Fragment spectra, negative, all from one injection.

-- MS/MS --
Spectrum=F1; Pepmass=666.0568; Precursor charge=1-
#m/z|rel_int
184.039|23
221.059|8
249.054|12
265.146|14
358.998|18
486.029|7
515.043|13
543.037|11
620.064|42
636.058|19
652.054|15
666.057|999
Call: Not annotated. Observed at 105 s. Energy setting: 35.

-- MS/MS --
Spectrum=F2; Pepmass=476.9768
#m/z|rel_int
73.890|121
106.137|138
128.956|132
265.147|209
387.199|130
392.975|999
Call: Likely inorganic or metal-containing ion. This scan alone may not settle the call. (p = 0.78). Observed at 106 s. Energy setting: 35.

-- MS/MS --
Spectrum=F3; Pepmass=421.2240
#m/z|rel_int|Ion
65.960|33|
80.965|759|HO3S-
98.992|30|
292.171|31|
322.853|30|
357.262|119|C20H37O5- (O2S lost)
358.205|32|
375.272|630|
421.224|999|C20H37O7S- precursor
Call: C20H37O7S-; most likely C20H38O7S as [M-H]-. No structure assigned. (p = 0.86). Observed at 106 s. Energy setting: 35.
Structure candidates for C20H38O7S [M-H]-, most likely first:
- Docusate, CCCCC(CC)COC(=O)CC(C(=O)OCC(CC)CCCC)S(=O)(=O)O 0.26
- 1,4-dioctoxy-1,4-dioxobutane-2-sulfonic acid, CCCCCCCCOC(=O)CC(C(=O)OCCCCCCCC)S(=O)(=O)O 0.10
- 2,3-bis(2-ethylhexyl)-2-sulfobutanedioic acid, CCCCC(CC)CC(C(=O)O)C(CC(CC)CCCC)(C(=O)O)S(=O)(=O)O 0.08
- something else 0.56

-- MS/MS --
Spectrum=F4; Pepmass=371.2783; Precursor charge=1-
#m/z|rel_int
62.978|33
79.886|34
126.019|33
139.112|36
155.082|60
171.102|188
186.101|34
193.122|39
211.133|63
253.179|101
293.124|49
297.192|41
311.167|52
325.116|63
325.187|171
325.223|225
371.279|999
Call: Ion formula C21H39O5-; adduct and structure open. This scan alone may not settle the call. Observed at 107 s. Energy setting: 35.

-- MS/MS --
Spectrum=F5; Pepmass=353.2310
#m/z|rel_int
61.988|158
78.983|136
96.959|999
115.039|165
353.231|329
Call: Ion formula C20H33O5-; adduct and structure open. This scan alone may not settle the call. The spectrum may be mixed. Observed at 108 s. Energy setting: 35.

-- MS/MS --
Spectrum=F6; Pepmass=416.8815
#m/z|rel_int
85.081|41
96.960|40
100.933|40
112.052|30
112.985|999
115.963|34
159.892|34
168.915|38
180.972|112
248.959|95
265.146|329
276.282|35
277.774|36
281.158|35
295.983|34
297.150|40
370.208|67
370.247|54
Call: Probably not a sample metabolite as such: salt cluster ion, C6H6O12Na3K2-. (p = 0.88). Observed at 109 s. Energy setting: 35.

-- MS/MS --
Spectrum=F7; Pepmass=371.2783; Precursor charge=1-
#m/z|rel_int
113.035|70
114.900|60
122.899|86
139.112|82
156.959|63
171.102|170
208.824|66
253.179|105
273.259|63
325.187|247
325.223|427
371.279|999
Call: Ion formula C21H39O5-; adduct and structure open. This scan alone may not settle the call. The spectrum may be mixed. Observed at 110 s. Energy setting: 35.

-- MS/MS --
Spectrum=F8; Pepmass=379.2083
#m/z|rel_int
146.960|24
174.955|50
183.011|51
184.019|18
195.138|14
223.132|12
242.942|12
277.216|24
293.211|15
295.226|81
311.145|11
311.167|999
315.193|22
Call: Formula candidates: C18H36O4PS- 0.45. The spectrum may be mixed. Observed at 113 s. Energy setting: 35.

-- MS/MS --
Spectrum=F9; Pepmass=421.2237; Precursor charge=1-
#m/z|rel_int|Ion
80.965|858|HO3S-
86.942|54|
102.891|66|
185.819|63|
345.191|71|C17H29O7- (C3H8S lost)
353.197|136|
357.011|109|
357.282|112|
375.273|670|
395.150|66|
421.225|999|C20H37O7S- precursor
Call: Likely Docusate, CCCCC(CC)COC(=O)CC(C(=O)OCC(CC)CCCC)S(=O)(=O)O or a close isomer (C20H38O7S, [M-H]-). This scan alone may not settle the call. (p = 0.73). Observed at 113 s. Energy setting: 35.
Structure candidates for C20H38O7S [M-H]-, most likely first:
- Docusate, CCCCC(CC)COC(=O)CC(C(=O)OCC(CC)CCCC)S(=O)(=O)O 0.46
- 1,4-dioctoxy-1,4-dioxobutane-2-sulfonic acid, CCCCCCCCOC(=O)CC(C(=O)OCCCCCCCC)S(=O)(=O)O 0.09
- CC(COC(=O)CC(C(=O)OCC(C)CC(C)(C)C)S(=O)(=O)O)CC(C)(C)C 0.06
- 1,4-di(octan-3-yloxy)-1,4-dioxobutane-2-sulfonic acid, CCCCCC(CC)OC(=O)CC(C(=O)OC(CC)CCCCC)S(=O)(=O)O 0.04
- 2,3-bis(2-ethylhexyl)-2-sulfobutanedioic acid, CCCCC(CC)CC(C(=O)O)C(CC(CC)CCCC)(C(=O)O)S(=O)(=O)O 0.03
- something else 0.32

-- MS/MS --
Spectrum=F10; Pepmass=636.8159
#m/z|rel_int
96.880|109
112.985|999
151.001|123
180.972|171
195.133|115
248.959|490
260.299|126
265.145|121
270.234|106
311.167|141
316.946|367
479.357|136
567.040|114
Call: Likely inorganic or metal-containing ion. (p = 0.80). Observed at 113 s. Energy setting: 35.

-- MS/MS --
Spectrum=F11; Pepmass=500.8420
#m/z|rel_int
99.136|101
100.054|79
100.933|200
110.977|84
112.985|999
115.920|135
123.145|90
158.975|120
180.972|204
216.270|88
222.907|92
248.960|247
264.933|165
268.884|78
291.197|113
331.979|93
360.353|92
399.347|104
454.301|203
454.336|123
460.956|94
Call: Likely inorganic or metal-containing ion. (p = 0.65). Observed at 114 s. Energy setting: 35.

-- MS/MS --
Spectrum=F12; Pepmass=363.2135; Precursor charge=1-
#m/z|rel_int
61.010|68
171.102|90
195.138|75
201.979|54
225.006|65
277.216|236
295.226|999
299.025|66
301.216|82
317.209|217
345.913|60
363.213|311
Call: Neutral losses: CH2O2 to 317.209. Observed at 115 s. Energy setting: 35.

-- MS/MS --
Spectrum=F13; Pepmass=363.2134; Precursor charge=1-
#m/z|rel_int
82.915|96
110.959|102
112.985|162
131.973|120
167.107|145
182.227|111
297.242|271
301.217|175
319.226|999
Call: Formula candidates: C17H35N2O2S2- 0.12. Observed at 117 s. Energy setting: 35.

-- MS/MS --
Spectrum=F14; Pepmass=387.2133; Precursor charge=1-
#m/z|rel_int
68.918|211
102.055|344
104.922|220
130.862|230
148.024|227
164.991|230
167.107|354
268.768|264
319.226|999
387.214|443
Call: Best ion formula, uncertain: C23H31O5-. This scan alone may not settle the call. Observed at 117 s. Energy setting: 35.

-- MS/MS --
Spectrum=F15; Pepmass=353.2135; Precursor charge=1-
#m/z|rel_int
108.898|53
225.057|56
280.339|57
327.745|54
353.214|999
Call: Best ion formula, uncertain: C20H33O3S-. This scan alone may not settle the call. Observed at 117 s. Energy setting: 35.

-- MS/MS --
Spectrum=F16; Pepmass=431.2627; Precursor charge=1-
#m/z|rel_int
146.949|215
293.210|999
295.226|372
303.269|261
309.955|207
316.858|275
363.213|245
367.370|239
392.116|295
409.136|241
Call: Formula candidates: C22H39O8- 0.52. If right, neutral C22H40O8, [M-H]-. Assuming C22H39O8-: fragment formulas: 363.213 C21H31O5-, 295.226 C18H31O3-, 293.210 C18H29O3-. Observed at 120 s. Energy setting: 35.

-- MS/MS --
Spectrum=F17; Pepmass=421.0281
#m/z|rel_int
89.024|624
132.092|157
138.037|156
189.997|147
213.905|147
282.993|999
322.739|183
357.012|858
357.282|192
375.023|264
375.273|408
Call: Neutral losses: CH2O2 + H2O to 357.012. The spectrum may be mixed. Observed at 120 s. Energy setting: 35.

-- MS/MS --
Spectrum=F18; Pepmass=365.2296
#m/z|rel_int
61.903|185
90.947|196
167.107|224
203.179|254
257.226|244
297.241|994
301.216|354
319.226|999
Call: Formula candidates: C21H33O5- 0.51. Assuming C21H33O5-: main product ions: 319.226 C20H31O3-, 301.216 C20H29O2-, 257.226 C19H29-, 203.179 C15H23-, 167.107 C10H15O2-. The spectrum may be mixed. Observed at 121 s. Energy setting: 35.

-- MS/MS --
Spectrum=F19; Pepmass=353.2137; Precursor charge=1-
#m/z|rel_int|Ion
92.951|34|
121.010|40|C7H5S-
183.011|122|C8H7O3S-
242.267|39|
341.248|39|
353.214|999|C20H33O3S- precursor
Call: Best ion formula, uncertain: C20H33O3S-. This scan alone may not settle the call. (p = 0.69). Observed at 122 s. Energy setting: 35.
Structure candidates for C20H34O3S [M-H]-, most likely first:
- 4-dodecan-4-yl-2,5-dimethylbenzenesulfonic acid, CCCCCCCCC(CCC)c1cc(C)c(S(=O)(=O)O)cc1C 0.05
- 5-dodecan-5-yl-2,4-dimethylbenzenesulfonic acid, CCCCCCCC(CCCC)c1cc(S(=O)(=O)O)c(C)cc1C 0.04
- 4-tetradecylbenzenesulfonic acid, CCCCCCCCCCCCCCc1ccc(S(=O)(=O)O)cc1 0.03
- something else 0.88

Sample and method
Organism or sample type: Homo sapiens
Instrument: Obitrap ID-X Tribrid
Material: tibial bone
Time: 2-10 days (fresh, pre-placement)
Method: HILIC, negative ESI, metabolomics
Decomposition stage: Fresh
Clinical group: deceased body donor
Study: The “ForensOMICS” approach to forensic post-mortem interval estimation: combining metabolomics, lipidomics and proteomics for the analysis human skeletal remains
